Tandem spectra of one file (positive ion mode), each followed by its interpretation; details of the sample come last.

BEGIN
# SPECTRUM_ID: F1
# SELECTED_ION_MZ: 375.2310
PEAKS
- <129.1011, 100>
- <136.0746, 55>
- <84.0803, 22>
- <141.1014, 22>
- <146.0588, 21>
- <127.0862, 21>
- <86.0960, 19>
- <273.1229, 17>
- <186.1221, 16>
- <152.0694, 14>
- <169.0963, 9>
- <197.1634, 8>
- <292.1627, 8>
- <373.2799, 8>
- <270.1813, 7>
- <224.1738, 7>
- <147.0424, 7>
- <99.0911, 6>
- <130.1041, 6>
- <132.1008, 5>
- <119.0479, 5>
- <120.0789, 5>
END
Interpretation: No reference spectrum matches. No formula scored well. Low-mass fragments fit 99.0911 C5H11N2+, 86.0960 C5H12N+, 84.0803 C5H10N+. Possible markers: 86.0960 (leucine or isoleucine immonium), 84.0803 (lysine or pipecolate immonium). RT = 3.3 min

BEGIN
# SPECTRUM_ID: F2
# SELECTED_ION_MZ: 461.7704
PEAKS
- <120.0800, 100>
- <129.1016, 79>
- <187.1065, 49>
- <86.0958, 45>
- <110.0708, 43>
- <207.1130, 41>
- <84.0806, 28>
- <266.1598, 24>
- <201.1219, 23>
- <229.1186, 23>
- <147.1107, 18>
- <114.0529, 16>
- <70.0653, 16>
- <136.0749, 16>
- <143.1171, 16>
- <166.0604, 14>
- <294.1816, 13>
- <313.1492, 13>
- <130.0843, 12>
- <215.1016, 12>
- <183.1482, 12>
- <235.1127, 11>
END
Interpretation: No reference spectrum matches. No formula scored well. Low-mass fragments fit 86.0958 C5H12N+, 84.0806 C5H10N+, 70.0653 C4H8N+. Possible markers: 86.0958 (leucine or isoleucine immonium), 84.0806 (lysine or pipecolate immonium), 70.0653 (proline immonium). RT = 3.4 min

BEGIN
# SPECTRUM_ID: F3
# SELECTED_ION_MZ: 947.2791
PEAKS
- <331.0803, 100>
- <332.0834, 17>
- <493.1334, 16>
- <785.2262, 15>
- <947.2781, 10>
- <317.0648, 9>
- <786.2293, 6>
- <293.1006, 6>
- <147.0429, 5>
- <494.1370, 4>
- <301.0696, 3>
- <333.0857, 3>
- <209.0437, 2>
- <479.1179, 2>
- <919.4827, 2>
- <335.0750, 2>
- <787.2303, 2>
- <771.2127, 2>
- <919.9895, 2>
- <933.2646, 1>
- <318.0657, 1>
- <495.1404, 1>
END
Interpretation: Tentatively Malvidin-3-(p-coumaroyl)-rutinoside-5-glucoside, COc1cc(-c2[o+]c3cc(O)cc(OC4OC(CO)C(O)C(O)C4O)c3cc2OC2OC(COC3OC(C)C(OC(=O)C=Cc4ccc(O)cc4)C(O)C3O)C(O)C(O)C2O)cc(OC)c1O or a related isomer (C44H51O23, [M]+). Likely class: Flavonoids. Estimated probability 0.52. RT = 3.4 min.
Structure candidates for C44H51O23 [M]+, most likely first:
  Malvidin-3-(p-coumaroyl)-rutinoside-5-glucoside, COc1cc(-c2[o+]c3cc(O)cc(OC4OC(CO)C(O)C(O)C4O)c3cc2OC2OC(COC3OC(C)C(OC(=O)C=Cc4ccc(O)cc4)C(O)C3O)C(O)C(O)C2O)cc(OC)c1O 0.52
  COc1cc(-c2[o+]c3cc(O)cc(OC4OC(CO)C(O)C(O)C4O)c3cc2OC2OC(COC3OC(C)C(O)C(O)C3O)C(O)C(OC(=O)C=Cc3ccc(O)cc3)C2O)cc(OC)c1O 0.04
  none of these 0.44
Peak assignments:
  947.2781 C44H51O23+ precursor
  785.2262 C38H41O18+ (C6H10O5 lost)
  331.0803 C17H15O7+
  317.0648 C16H13O7+
  293.1006 C15H17O6+
  147.0429 C9H7O2+

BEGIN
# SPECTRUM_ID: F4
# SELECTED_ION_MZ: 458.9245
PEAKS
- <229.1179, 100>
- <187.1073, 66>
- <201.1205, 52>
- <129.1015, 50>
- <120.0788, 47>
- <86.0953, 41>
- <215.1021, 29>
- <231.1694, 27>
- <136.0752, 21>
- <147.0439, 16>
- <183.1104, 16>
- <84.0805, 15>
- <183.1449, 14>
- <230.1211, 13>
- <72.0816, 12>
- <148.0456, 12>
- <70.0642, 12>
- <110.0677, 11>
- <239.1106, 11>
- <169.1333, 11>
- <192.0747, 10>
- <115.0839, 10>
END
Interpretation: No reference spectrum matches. No formula scored well. Low-mass fragments fit 86.0953 C5H12N+, 84.0805 C5H10N+, 72.0816 C4H10N+, 70.0642 C4H8N+. Possible markers: 86.0953 (leucine or isoleucine immonium). RT = 3.4 min

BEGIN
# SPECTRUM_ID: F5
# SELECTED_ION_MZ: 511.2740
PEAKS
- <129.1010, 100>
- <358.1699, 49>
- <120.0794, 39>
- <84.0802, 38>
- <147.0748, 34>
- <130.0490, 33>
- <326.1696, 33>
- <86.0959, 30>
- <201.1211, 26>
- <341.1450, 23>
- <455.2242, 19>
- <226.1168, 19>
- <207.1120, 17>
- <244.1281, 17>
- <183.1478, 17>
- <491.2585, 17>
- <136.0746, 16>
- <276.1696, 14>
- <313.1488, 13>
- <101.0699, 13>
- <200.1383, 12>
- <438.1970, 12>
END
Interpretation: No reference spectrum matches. No formula scored well. Low-mass fragments fit 147.0748 C5H11N2O3+, 130.0490 C5H8NO3+, 101.0699 C4H9N2O+, 86.0959 C5H12N+, 84.0802 C5H10N+. Possible markers: 86.0959 (leucine or isoleucine immonium), 84.0802 (lysine or pipecolate immonium). RT = 3.4 min

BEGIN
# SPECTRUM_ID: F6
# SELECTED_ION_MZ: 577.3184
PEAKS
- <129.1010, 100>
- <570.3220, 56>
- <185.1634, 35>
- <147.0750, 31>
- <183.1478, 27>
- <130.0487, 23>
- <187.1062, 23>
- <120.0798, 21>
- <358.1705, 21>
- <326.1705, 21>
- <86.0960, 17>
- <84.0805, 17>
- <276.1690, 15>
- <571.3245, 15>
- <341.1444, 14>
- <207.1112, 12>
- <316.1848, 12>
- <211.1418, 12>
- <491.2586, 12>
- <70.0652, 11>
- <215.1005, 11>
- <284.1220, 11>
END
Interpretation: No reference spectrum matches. No formula scored well. Low-mass fragments fit 147.0750 C5H11N2O3+, 86.0960 C5H12N+, 84.0805 C5H10N+, 70.0652 C4H8N+. Possible markers: 86.0960 (leucine or isoleucine immonium), 84.0805 (lysine or pipecolate immonium). RT = 3.4 min

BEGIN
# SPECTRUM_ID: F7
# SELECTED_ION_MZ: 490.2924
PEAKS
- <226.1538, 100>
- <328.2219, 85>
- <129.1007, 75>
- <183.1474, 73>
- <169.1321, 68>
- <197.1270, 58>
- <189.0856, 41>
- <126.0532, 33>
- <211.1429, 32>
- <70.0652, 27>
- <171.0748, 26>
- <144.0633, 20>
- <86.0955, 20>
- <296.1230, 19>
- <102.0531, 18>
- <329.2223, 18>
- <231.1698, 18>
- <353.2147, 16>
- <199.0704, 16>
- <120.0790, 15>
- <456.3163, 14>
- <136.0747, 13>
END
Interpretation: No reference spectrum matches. No formula scored well. Low-mass fragments fit 86.0955 C5H12N+, 70.0652 C4H8N+. Possible markers: 86.0955 (leucine or isoleucine immonium), 70.0652 (proline immonium). RT = 3.4 min

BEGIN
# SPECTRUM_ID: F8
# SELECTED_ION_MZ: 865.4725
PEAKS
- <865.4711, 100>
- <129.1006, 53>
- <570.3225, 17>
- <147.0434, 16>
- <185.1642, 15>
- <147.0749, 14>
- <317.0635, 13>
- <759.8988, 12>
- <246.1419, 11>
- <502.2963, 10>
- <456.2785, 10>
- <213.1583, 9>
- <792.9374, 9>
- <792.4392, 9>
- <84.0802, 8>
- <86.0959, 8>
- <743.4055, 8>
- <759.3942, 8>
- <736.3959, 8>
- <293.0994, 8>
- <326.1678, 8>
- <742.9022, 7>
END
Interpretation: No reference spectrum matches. No formula scored well. Low-mass fragments fit 147.0749 C5H11N2O3+, 86.0959 C5H12N+, 84.0802 C5H10N+. Possible markers: 86.0959 (leucine or isoleucine immonium), 84.0802 (lysine or pipecolate immonium). RT = 3.4 min

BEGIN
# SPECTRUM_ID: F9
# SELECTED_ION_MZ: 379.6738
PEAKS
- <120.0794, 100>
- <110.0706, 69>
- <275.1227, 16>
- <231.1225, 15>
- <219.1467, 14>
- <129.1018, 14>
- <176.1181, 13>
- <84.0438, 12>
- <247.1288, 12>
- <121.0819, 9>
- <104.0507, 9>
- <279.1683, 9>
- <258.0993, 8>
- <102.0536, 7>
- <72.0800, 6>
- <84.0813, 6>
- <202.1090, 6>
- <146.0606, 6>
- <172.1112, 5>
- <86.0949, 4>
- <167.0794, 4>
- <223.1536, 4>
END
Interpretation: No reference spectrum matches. No formula scored well. Low-mass fragments fit 172.1112 C12H14N+, 102.0536 C4H8NO2+, 84.0813 C5H10N+, 84.0438 C4H6NO+, 72.0800 C4H10N+. RT = 3.4 min

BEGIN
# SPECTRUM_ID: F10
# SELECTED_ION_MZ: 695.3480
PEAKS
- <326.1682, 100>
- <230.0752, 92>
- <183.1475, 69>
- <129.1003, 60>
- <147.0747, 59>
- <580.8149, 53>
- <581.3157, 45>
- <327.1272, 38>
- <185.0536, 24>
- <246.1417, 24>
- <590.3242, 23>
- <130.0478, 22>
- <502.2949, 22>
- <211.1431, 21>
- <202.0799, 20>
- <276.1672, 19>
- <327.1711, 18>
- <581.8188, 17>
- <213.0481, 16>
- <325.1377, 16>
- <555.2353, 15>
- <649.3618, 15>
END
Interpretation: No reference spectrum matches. No formula scored well. Low-mass fragments fit 147.0747 C5H11N2O3+. RT = 3.5 min

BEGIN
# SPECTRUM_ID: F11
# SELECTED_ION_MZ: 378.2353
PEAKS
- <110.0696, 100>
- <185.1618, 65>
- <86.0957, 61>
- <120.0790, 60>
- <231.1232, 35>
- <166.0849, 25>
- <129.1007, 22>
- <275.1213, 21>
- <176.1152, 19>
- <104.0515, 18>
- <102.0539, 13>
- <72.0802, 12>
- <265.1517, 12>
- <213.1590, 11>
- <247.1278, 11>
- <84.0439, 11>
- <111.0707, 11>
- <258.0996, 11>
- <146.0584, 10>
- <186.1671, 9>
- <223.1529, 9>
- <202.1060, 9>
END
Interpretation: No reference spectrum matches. No formula scored well. Low-mass fragments fit 102.0539 C4H8NO2+, 86.0957 C5H12N+, 84.0439 C4H6NO+, 72.0802 C4H10N+. Possible markers: 86.0957 (leucine or isoleucine immonium). RT = 3.5 min

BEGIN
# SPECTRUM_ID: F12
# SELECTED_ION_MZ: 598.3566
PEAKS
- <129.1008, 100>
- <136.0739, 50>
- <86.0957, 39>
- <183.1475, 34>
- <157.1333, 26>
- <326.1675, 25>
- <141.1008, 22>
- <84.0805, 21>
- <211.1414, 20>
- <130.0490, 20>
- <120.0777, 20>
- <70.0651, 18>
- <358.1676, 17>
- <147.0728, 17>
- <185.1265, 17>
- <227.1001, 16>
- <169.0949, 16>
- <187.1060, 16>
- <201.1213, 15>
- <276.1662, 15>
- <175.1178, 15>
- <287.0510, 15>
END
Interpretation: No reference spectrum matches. No formula scored well. Low-mass fragments fit 130.0490 C5H8NO3+, 86.0957 C5H12N+, 84.0805 C5H10N+, 70.0651 C4H8N+. Possible markers: 86.0957 (leucine or isoleucine immonium), 84.0805 (lysine or pipecolate immonium), 70.0651 (proline immonium). RT = 3.5 min

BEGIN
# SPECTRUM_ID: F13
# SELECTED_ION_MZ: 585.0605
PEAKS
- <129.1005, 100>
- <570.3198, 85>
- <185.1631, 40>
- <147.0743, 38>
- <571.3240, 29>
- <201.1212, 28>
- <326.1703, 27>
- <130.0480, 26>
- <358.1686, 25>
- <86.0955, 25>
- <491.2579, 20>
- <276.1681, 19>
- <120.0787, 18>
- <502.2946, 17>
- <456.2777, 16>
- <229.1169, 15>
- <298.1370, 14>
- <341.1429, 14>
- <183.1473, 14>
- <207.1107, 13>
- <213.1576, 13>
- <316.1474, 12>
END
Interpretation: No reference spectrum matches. No formula scored well. Low-mass fragments fit 86.0955 C5H12N+. Possible markers: 86.0955 (leucine or isoleucine immonium). RT = 3.5 min

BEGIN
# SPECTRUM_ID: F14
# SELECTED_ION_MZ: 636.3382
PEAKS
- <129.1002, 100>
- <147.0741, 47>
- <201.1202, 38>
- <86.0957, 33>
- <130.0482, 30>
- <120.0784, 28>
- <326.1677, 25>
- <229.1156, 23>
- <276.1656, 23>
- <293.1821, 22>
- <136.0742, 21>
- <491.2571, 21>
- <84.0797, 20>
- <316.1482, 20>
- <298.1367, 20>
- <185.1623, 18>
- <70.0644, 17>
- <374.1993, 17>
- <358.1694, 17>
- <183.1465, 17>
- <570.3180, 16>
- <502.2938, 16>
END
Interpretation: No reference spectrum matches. No formula scored well. Low-mass fragments fit 86.0957 C5H12N+, 84.0797 C5H10N+, 70.0644 C4H8N+. Possible markers: 86.0957 (leucine or isoleucine immonium), 84.0797 (lysine or pipecolate immonium), 70.0644 (proline immonium). RT = 3.5 min

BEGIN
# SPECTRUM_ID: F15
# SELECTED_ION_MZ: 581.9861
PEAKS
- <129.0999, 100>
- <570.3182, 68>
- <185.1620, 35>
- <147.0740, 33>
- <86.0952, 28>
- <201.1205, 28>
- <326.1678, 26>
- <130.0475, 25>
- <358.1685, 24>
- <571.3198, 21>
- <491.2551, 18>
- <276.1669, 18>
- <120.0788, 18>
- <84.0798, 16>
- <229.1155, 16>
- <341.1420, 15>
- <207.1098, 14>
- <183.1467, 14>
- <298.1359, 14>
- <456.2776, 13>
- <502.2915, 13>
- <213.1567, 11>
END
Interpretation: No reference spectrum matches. No formula scored well. Low-mass fragments fit 86.0952 C5H12N+, 84.0798 C5H10N+. Possible markers: 86.0952 (leucine or isoleucine immonium), 84.0798 (lysine or pipecolate immonium). RT = 3.5 min

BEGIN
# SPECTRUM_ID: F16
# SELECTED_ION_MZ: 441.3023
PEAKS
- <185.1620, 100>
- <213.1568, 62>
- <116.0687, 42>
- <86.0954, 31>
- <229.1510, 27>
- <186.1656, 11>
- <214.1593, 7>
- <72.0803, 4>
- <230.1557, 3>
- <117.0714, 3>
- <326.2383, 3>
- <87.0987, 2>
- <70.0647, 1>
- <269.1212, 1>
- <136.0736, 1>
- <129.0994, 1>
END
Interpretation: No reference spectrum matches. No formula scored well. Low-mass fragments fit 116.0687 C5H10NO2+, 86.0954 C5H12N+. Possible markers: 86.0954 (leucine or isoleucine immonium). RT = 3.5 min

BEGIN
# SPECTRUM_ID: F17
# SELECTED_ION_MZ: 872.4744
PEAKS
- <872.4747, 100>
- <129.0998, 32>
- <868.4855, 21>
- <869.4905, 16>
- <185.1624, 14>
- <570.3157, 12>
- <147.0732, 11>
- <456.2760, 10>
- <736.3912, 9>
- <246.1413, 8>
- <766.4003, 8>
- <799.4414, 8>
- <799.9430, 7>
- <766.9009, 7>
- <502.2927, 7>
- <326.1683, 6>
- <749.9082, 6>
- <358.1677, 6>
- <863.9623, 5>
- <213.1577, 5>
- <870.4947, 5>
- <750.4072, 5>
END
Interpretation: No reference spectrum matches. No formula scored well. RT = 3.5 min

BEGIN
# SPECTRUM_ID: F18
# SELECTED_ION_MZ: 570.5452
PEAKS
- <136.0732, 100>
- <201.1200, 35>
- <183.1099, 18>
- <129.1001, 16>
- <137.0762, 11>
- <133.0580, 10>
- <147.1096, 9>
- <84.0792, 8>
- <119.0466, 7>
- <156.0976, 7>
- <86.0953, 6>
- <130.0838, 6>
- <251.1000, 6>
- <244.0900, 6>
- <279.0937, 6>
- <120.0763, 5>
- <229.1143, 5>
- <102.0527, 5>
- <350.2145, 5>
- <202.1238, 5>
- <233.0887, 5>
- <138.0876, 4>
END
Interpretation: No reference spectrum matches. No formula scored well. Low-mass fragments fit 86.0953 C5H12N+, 84.0792 C5H10N+. RT = 3.5 min

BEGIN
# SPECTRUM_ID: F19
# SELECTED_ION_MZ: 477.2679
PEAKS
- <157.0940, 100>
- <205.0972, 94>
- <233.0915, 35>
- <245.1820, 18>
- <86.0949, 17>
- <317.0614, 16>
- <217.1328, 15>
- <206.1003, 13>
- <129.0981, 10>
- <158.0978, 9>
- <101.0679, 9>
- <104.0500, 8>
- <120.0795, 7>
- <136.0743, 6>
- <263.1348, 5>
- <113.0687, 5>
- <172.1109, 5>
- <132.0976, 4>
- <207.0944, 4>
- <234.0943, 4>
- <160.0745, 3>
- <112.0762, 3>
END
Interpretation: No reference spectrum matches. No formula scored well. Low-mass fragments fit 104.0500 C7H6N+, 86.0949 C5H12N+. Possible markers: 86.0949 (leucine or isoleucine immonium). RT = 3.5 min

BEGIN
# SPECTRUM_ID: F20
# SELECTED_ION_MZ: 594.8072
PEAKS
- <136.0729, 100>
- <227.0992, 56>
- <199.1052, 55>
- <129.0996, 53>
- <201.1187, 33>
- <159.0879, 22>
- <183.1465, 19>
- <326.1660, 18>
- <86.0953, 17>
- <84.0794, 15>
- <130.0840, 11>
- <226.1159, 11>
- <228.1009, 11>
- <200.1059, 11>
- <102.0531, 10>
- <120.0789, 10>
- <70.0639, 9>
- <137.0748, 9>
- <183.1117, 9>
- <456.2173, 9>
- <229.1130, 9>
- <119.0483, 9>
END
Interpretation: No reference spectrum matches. No formula scored well. Low-mass fragments fit 102.0531 C4H8NO2+, 86.0953 C5H12N+, 84.0794 C5H10N+, 70.0639 C4H8N+. Possible markers: 86.0953 (leucine or isoleucine immonium), 84.0794 (lysine or pipecolate immonium). RT = 3.5 min

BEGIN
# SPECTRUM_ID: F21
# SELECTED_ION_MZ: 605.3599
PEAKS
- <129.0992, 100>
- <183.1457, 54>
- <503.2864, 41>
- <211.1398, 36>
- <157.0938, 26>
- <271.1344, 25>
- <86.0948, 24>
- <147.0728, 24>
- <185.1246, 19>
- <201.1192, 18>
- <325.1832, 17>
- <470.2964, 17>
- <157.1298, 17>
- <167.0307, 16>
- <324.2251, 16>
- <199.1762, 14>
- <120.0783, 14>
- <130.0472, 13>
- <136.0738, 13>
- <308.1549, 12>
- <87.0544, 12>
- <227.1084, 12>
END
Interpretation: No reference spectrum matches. No formula scored well. Low-mass fragments fit 87.0544 C3H7N2O+, 86.0948 C5H12N+. Possible markers: 86.0948 (leucine or isoleucine immonium). RT = 3.6 min

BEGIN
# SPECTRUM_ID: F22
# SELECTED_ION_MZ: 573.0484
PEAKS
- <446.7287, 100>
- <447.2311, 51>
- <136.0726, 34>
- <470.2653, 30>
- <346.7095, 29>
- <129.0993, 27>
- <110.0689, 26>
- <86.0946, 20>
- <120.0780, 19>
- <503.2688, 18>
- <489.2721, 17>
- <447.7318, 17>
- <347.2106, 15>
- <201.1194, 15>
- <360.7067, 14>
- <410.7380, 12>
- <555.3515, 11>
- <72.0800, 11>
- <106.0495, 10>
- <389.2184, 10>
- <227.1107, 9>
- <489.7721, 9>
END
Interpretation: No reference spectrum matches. No formula scored well. Low-mass fragments fit 106.0495 C3H8NO3+, 72.0800 C4H10N+. RT = 3.6 min

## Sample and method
Sample origin: Solanum tuberosum
Mass spectrometer: maXis
Preparation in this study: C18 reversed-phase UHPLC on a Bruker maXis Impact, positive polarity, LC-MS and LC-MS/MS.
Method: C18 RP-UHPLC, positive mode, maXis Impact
Title: Food potato 2018
